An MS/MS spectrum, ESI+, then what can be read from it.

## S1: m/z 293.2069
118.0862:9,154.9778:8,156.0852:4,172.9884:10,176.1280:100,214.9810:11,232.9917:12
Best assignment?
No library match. Ranked ion formulas (unconfirmed): C13H29N2O5+ (score 0.24, explains 48%). Low-mass fragments fit 118.0862 C5H12NO2+. RT 22 s.

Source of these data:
Organism: Tunicata
Acquired on: 6545 Q-TOF LC/MS
Preparation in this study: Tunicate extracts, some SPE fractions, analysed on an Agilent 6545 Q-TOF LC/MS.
Material: tunicate
Method: Agilent 6545 Q-TOF LC/MS
Dataset: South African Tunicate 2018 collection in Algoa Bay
